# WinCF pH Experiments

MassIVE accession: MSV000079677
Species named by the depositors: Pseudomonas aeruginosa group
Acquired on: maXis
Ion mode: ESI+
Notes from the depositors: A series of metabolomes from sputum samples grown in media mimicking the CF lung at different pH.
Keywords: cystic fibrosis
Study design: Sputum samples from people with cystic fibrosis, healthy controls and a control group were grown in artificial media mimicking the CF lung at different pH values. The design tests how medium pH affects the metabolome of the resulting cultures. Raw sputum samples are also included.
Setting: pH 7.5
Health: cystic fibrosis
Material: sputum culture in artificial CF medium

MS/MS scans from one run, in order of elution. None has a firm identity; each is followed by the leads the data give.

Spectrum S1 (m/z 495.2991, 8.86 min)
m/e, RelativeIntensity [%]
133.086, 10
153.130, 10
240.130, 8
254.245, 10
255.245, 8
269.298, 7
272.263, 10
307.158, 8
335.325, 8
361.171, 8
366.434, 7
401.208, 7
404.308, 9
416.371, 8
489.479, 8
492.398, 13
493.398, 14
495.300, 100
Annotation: Ion formula C29H45NaO3P+; adduct and structure open. Another ion of the same compound would help confirm this.

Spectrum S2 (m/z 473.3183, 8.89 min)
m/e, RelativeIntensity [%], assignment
105.072, 10, 
125.097, 9, 
155.149, 9, 
159.113, 10, 
226.257, 9, 
227.262, 16, 
244.260, 15, 
249.063, 21, 
250.066, 9, 
305.132, 69, C17H22O3P+ (loss of C12H24)
306.135, 11, 
307.142, 10, 
361.191, 100, C21H30O3P+ (loss of C8H16)
361.253, 9, 
362.197, 30, 
363.203, 16, 
417.254, 24, C25H38O3P+ (loss of C4H8)
431.394, 10, 
Annotation: Likely formula C29H45O3P ([M+H]+, ion C29H46O3P+). This scan alone may not settle the call. (p = 0.85).
Ranked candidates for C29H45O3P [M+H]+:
  0.20 CC(C)(C)c1ccc(OP(C)(=O)Oc2ccc(C(C)(C)C)cc2C(C)(C)C)c(C(C)(C)C)c1
  0.11 bis(2,4-ditert-butylphenyl) methyl phosphite, COP(Oc1ccc(C(C)(C)C)cc1C(C)(C)C)Oc1ccc(C(C)(C)C)cc1C(C)(C)C
  0.09 Cc1cc(C(C)(C)C)c(OP(O)Oc2ccc(C(C)(C)C)cc2C(C)(C)C)c(C(C)(C)C)c1
  0.60 not listed

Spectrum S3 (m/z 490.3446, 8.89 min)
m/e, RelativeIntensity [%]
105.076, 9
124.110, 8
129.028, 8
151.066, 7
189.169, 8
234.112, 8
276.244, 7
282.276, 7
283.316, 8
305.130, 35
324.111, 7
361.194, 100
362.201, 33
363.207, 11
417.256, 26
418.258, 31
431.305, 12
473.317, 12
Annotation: Best ion formula, uncertain: C31H44N3O2+. This scan alone may not settle the call.

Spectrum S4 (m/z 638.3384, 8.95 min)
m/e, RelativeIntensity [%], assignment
159.080, 8, C11H11O+
215.139, 8, 
223.053, 12, 
271.206, 45, C19H27O+
272.208, 12, 
279.112, 28, 
280.114, 9, 
286.233, 6, 
335.177, 61, 
336.186, 7, 
453.123, 27, C21H27O7P2+ (loss of C12H27N)
509.185, 100, C25H35O7P2+ (loss of C8H19N)
510.191, 27, C25H36O7P2+•
511.197, 7, 
565.247, 43, C29H43O7P2+ (loss of C4H11N)
566.253, 22, C29H44O7P2+•
621.311, 53, C33H51O7P2+ (loss of NH3)
622.315, 16, 
Annotation: Best ion formula, uncertain: C33H54NO7P2+. Another ion of the same compound would help confirm this. (p = 0.84)

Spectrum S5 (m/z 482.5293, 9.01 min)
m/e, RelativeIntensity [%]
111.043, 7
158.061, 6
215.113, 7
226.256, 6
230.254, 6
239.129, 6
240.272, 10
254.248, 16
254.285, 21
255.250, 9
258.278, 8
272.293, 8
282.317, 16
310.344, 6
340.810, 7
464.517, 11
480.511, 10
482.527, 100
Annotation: Ion formula C32H68NO+; adduct and structure open. This scan alone may not settle the call.

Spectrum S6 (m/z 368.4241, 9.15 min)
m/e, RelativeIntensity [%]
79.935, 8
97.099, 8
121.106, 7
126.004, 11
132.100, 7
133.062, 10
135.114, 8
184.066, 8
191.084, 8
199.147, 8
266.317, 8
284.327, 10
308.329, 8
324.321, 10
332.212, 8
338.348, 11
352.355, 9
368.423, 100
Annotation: Best ion formula, uncertain: C25H54N+. This scan alone may not settle the call.

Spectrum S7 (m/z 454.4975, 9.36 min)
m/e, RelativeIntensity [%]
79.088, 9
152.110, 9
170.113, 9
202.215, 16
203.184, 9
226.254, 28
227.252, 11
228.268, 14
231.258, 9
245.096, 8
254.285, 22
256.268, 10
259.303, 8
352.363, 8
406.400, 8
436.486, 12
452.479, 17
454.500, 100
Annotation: Best ion formula, uncertain: C30H64NO+.

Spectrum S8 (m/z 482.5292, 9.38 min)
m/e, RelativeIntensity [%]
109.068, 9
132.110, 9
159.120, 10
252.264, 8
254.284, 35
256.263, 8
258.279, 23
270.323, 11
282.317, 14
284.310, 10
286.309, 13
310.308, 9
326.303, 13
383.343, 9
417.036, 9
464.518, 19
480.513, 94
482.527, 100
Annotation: Ion formula C32H68NO+; adduct and structure open. This scan alone may not settle the call.

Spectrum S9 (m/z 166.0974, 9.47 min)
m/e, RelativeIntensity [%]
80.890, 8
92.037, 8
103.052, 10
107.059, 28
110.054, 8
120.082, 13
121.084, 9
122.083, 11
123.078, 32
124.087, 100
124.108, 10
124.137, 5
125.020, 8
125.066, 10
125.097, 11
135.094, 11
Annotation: Best ion formula, uncertain: C8H12N3O+. This scan alone may not settle the call.

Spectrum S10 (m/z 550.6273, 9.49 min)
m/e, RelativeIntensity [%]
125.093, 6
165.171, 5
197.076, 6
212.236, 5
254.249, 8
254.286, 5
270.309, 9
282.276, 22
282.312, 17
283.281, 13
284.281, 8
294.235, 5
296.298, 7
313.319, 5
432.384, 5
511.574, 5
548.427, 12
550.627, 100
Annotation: Best ion formula, uncertain: C38H80N+.

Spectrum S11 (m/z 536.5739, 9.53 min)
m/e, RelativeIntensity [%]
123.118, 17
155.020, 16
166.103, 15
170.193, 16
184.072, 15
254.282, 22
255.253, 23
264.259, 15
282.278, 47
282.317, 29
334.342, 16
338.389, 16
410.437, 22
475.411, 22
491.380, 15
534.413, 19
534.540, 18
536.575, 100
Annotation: No annotation.

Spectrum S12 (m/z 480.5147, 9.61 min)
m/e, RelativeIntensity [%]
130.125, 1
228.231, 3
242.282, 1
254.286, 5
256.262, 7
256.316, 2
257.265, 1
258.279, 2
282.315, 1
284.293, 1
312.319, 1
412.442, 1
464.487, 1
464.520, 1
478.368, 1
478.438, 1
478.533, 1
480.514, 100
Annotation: Best ion formula, uncertain: C32H66NO+.

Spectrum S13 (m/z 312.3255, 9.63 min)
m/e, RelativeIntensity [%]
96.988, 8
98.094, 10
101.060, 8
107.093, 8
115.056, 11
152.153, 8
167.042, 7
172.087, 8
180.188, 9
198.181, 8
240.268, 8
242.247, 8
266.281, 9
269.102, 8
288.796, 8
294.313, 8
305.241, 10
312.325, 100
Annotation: Best ion formula, uncertain: C20H42NO+.

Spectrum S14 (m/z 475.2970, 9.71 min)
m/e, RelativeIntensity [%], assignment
98.987, 9, 
137.095, 10, C9H13O+
175.075, 7, 
207.176, 8, 
225.107, 8, 
234.910, 9, 
241.194, 9, C18H25+
251.045, 44, C12H12O4P+
252.049, 7, 
277.137, 8, 
307.107, 100, C16H20O4P+ (loss of C12H24)
308.113, 18, 
309.122, 9, 
363.172, 74, C20H28O4P+ (loss of C8H16)
364.171, 19, 
428.369, 9, 
473.379, 19, 
473.419, 7, 
Annotation: Best ion formula, uncertain: C28H44O4P+. (p = 0.59).
Ranked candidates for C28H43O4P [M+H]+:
  0.20 CC(C)(C)CC(C)(C)c1ccc(OP(=O)(O)Oc2ccc(C(C)(C)CC(C)(C)C)cc2)cc1
  0.08 bis(2,4-ditert-butylphenyl) hydrogen phosphate, CC(C)(C)c1ccc(OP(=O)(O)Oc2ccc(C(C)(C)C)cc2C(C)(C)C)c(C(C)(C)C)c1
  0.72 not listed

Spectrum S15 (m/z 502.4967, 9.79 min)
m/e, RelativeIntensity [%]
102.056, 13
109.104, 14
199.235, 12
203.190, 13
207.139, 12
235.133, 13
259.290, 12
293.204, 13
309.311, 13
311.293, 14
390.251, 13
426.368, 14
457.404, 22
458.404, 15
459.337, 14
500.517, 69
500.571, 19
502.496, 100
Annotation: Best ion formula, uncertain: C32H65NNaO+. Another ion of the same compound would help confirm this. Much of the strong signal is not assigned to this ion.

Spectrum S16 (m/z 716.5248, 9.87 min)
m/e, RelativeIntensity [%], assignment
164.007, 22, 
184.075, 77, C12H10NO+
239.828, 16, 
255.200, 15, C18H25N+•
337.274, 16, C21H37O3+
393.288, 16, C23H39NO4+•
438.513, 19, 
518.488, 35, 
536.501, 63, C34H66NO3+ (loss of C5H9O5P)
537.513, 19, 
575.504, 100, C37H67O4+ (loss of C2H8NO4P)
575.568, 21, 
576.508, 46, 
577.518, 33, C37H69O4+ (loss of C2H6NO4P)
577.589, 21, 
698.560, 42, 
699.558, 39, 
712.500, 16, 
Annotation: Best ion formula, uncertain: C39H75NO8P+. (p = 0.74)

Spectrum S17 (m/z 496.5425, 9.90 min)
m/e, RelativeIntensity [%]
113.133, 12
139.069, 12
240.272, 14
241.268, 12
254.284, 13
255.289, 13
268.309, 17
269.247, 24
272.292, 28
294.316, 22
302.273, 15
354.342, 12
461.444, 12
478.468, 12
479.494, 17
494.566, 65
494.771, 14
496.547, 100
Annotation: Best ion formula, uncertain: C33H70NO+. This scan alone may not settle the call. Much of the strong signal is not assigned to this ion.

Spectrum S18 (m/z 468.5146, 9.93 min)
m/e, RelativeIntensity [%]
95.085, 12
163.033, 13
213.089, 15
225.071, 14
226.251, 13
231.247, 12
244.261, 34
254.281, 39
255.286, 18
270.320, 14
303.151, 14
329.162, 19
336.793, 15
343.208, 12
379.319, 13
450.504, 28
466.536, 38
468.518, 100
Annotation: Neutral losses: H2O to 450.504. Small ions: 95.085 C7H11+.

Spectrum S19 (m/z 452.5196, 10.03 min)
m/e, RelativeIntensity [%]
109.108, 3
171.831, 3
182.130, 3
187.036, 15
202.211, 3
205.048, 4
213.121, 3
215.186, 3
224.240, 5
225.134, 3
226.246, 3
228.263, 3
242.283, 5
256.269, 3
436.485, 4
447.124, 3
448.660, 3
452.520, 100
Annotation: Best ion formula, uncertain: C31H66N+.

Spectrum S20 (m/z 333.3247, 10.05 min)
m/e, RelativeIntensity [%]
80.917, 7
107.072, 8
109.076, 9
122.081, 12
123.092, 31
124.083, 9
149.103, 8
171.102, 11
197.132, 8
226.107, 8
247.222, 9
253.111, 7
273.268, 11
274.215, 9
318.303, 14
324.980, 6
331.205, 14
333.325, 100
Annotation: Best ion formula, uncertain: C22H41N2+. This scan alone may not settle the call.

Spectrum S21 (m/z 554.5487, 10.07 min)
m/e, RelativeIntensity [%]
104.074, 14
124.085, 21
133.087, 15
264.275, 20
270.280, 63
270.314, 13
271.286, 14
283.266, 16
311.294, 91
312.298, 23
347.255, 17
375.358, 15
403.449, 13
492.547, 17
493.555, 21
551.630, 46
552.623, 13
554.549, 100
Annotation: Best ion formula, uncertain: C35H72NO3+. This scan alone may not settle the call.

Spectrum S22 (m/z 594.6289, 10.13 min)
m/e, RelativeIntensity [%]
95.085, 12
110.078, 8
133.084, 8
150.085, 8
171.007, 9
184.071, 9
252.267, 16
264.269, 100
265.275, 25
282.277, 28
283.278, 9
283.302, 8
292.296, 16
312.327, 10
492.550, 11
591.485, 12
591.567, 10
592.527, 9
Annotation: Small ions: 95.085 C7H11+.

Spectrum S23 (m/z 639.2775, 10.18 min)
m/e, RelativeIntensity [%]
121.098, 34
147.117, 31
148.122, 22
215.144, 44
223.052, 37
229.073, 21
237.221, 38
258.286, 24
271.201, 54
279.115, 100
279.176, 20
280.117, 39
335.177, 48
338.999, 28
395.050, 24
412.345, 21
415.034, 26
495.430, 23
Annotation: Small ions: 147.117 C11H15+.

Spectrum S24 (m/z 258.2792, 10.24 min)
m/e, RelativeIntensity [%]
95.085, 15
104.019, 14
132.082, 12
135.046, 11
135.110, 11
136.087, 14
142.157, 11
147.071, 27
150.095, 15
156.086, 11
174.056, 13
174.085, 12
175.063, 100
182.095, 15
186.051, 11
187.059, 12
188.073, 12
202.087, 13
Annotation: Best ion formula, uncertain: C16H36NO+. Much of the strong signal is not assigned to this ion.

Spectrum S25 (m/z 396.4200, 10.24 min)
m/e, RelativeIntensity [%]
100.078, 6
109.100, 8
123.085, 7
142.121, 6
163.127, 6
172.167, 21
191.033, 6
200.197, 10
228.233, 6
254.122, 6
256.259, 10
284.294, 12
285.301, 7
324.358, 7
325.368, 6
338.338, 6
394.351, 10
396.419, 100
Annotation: Best ion formula, uncertain: C26H54NO+.
